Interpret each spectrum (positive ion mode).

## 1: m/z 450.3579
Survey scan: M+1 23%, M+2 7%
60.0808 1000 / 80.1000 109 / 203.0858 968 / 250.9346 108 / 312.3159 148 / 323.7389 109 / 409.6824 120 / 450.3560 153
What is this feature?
Ion formula probably C27H48NO4+. This scan alone may not settle the call. It comes off at 3.0 min. CE 21.

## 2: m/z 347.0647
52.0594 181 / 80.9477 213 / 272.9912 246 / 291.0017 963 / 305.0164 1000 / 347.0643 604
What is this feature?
Mass differences fit C4H8 to 291.0017. Formula candidates: C18H20BrO2+ (score 0.11, explains 74%). It comes off at 3.0 min. CE 21.

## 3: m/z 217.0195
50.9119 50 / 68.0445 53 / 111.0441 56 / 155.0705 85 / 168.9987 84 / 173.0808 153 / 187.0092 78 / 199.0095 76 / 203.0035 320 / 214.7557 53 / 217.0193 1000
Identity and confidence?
Unassigned. The spectrum may be mixed. It comes off at 3.0 min. CE 21.

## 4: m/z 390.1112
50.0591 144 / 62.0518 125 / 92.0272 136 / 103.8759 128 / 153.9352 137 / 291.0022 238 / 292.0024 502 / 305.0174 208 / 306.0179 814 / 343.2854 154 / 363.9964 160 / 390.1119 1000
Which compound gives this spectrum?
Formula candidates: C18H20N3O5S+ (score 0.12, explains 38%). It comes off at 3.0 min. CE 21.

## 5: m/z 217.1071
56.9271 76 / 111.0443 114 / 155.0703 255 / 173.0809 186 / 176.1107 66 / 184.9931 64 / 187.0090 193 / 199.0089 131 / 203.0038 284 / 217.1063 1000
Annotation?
Ion formula probably C10H17O5+. The call may need more than this one scan. The spectrum may be mixed. It comes off at 3.0 min. CE 21.

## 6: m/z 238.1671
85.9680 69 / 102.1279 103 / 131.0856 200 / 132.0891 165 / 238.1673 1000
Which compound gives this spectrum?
Composition C18H21+; not identified further. What was isolated is the M+1 isotope of that ion. It comes off at 3.0 min. CE 21.

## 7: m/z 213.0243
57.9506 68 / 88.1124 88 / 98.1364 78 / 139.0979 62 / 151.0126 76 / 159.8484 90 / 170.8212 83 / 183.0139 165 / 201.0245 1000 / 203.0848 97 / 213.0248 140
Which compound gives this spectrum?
Mass differences fit CH2O to 183.0139. Formula candidates: C6H13O4S2+ (score 0.13, explains 38%). It comes off at 3.0 min. CE 21.

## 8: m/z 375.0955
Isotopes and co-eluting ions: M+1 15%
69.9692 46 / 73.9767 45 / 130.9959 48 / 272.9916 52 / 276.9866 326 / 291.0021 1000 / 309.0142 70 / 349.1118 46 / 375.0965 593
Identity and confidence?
Formula candidates: C20H24BrO2+ (score 0.12, explains 62%). It comes off at 3.0 min. CE 21.

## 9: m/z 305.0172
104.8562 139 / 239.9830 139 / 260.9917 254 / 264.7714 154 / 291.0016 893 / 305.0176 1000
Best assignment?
Formula candidates: C15H14BrO2+ (score 0.30, explains 56%). It comes off at 3.0 min. CE 21.

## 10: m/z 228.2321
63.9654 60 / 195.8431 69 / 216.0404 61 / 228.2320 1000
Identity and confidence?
Ion formula probably C14H30NO+. This scan alone may not settle the call. It comes off at 3.0 min. CE 21.

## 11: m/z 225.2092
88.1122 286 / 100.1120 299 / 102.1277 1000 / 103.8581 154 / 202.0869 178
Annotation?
Unknown. The spectrum may be mixed. It comes off at 3.0 min. CE 21.

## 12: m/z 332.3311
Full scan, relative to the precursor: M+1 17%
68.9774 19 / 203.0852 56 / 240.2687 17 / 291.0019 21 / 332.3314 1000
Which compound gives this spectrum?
Ion formula probably C23H42N+. It comes off at 3.0 min. CE 21.

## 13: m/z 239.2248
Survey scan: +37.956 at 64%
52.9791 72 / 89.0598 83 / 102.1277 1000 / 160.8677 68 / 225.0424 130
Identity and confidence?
Unknown. It comes off at 3.0 min. CE 21.

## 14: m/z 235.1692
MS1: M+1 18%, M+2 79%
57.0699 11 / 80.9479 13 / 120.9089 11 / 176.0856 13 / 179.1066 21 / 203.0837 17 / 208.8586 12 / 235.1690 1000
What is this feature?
Ion formula probably C15H23O2+. It comes off at 3.0 min. CE 21.

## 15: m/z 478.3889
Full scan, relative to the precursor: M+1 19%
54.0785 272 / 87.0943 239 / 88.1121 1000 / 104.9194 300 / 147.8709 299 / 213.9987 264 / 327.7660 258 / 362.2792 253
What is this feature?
Ion formula probably C29H52NO4+. Much of the strong signal is not assigned to this ion. It comes off at 3.0 min. CE 21.

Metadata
Sample origin: Homo sapiens; human cytomegalovirus
MS platform: Thermo Orbitrap Exploris 240
Preparation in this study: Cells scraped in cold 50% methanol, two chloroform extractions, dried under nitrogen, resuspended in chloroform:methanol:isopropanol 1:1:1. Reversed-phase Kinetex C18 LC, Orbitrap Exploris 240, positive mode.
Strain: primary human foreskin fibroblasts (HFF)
Material: cultured primary fibroblast cells
Treatment: HCMV infection with vehicle (water)
Method: positive mode, reversed phase C18
Time: 72 hours post infection
Title: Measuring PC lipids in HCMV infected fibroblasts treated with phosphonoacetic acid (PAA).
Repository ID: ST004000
